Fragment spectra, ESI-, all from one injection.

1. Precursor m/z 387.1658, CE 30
mz=54.1699 int=18
mz=59.0138 int=100 (C2H3O2-)
mz=75.8930 int=16
mz=80.3624 int=14
mz=81.2299 int=15
mz=130.2737 int=17
mz=160.5680 int=14
Result: Ion formula C18H27O9-; adduct and structure open. A better scan would help confirm this. The spectrum may be mixed. It comes off at 14.3 min.

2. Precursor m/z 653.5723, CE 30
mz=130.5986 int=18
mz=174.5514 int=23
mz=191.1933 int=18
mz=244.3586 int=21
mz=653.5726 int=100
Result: Best ion formula, uncertain: C40H77O6-. A better scan would help confirm this. It comes off at 14.3 min.

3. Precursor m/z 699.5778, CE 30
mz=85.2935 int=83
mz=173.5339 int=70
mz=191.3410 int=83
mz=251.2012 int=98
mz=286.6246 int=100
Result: Best ion formula, uncertain: C41H79O8-. This ion alone may not settle the call. Much of the strong signal is not assigned to this ion. It comes off at 14.3 min.

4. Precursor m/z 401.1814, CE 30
mz=59.0138 int=100 (C2H3O2-)
mz=61.6895 int=18
mz=82.2878 int=21
mz=85.9716 int=19
mz=89.1958 int=20
mz=131.0341 int=22 (C5H7O4-)
Result: Best ion formula, uncertain: C19H29O9-. The spectrum may be mixed. It comes off at 14.3 min.

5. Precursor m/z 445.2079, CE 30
mz=58.6900 int=17
mz=59.0138 int=100 (C2H3O2-)
mz=92.5370 int=15
mz=103.7901 int=16
mz=113.0608 int=26 (C6H9O2-)
mz=225.8637 int=19
Result: Best ion formula, uncertain: C21H33O10-. A better scan would help confirm this. The spectrum may be mixed. It comes off at 14.3 min.

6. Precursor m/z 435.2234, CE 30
mz=57.0348 int=65 (C3H5O-)
mz=58.9815 int=49
mz=59.0139 int=100 (C2H3O2-)
mz=308.3018 int=40
Result: Best ion formula, uncertain: C20H35O10-. A better scan would help confirm this. It comes off at 14.3 min.

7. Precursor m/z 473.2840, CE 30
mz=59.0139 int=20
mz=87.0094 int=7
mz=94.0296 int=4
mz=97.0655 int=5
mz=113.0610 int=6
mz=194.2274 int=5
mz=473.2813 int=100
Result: Formula: undetermined. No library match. The spectrum may be mixed. It comes off at 14.3 min.

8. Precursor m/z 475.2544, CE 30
mz=59.0136 int=100 (C2H3O2-)
mz=93.9388 int=21
mz=97.0658 int=26 (C6H9O-)
mz=159.0114 int=23
mz=175.9681 int=22
mz=221.9747 int=22
Result: Ion formula C23H39O10-; adduct and structure open. A better scan would help confirm this. The spectrum may be mixed. It comes off at 14.3 min.

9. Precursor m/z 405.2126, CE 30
mz=59.0138 int=100 (C2H3O2-)
mz=107.5168 int=18
mz=187.6503 int=22
Result: Best ion formula, uncertain: C19H33O9-. A better scan would help confirm this. The spectrum may be mixed. It comes off at 14.3 min.

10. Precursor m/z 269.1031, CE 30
mz=72.9935 int=100 (C2HO3-)
mz=164.0699 int=90
Result: Best ion formula, uncertain: C13H17O6-. A better scan would help confirm this. The spectrum may be mixed. It comes off at 14.3 min.
Possible structures for C13H18O6 [M-H]- (probability): OCC(O)C1OC(c2ccccc2)OC(CO)C1O, p=19%; not listed, p=81%

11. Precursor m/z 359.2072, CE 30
mz=51.3325 int=11
mz=52.2244 int=12
mz=59.0138 int=100 (C2H3O2-)
mz=72.1483 int=12
mz=94.3195 int=12
Result: Ion formula C18H31O7-; adduct and structure open. A better scan would help confirm this. The spectrum may be mixed. It comes off at 14.3 min.

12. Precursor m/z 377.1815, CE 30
mz=57.0349 int=80 (C3H5O-)
mz=59.0139 int=100 (C2H3O2-)
mz=77.9013 int=65
mz=184.7045 int=59
Result: Ion formula C17H29O9-; adduct and structure open. It comes off at 14.3 min.

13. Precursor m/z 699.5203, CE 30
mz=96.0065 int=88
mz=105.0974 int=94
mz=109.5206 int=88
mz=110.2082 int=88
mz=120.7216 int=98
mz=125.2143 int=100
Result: Best ion formula, uncertain: C43H71O7-. A better scan would help confirm this. Much of the strong signal is not assigned to this ion. The spectrum may be mixed. It comes off at 14.3 min.

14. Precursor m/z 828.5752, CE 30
mz=267.2381 int=12
mz=279.2335 int=100 (C18H31O2-)
mz=281.2488 int=52 (C18H33O2-)
mz=295.2641 int=88 (C19H35O2-)
mz=311.2964 int=33 (C20H39O2-)
mz=432.3243 int=10 (C23H47NO4P-)
mz=652.9719 int=13
mz=715.3823 int=11
mz=754.5798 int=15
mz=755.6142 int=12
mz=828.5797 int=31 (C45H83NO10P- precursor)
Result: Probably PC 36:3, C44H82NO8P, as [M+HCOO]-. It comes off at 14.3 min.

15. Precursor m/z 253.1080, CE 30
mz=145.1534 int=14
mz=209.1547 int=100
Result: Ion formula C13H17O5-; adduct and structure open. This ion alone may not settle the call. The spectrum may be mixed. It comes off at 14.3 min.

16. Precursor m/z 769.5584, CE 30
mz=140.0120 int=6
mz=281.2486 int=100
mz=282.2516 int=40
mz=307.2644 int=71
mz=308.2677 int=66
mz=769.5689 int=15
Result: Probably PE 38:3, C43H80NO8P, as [M-H]-. What was isolated is the M+1 isotope of that ion. It comes off at 14.3 min.

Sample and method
Source: Caenorhabditis elegans
MS platform: Thermo Orbitrap ID-X Tribrid
Preparation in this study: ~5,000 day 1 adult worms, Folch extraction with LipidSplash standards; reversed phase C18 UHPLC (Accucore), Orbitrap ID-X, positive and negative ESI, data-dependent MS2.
Time: day 1 adult
Method: negative mode lipidomics, C18
Medium: NGM plates with OP50, 51 mM NaCl
Material: whole worms (day 1 adults)
Genotype: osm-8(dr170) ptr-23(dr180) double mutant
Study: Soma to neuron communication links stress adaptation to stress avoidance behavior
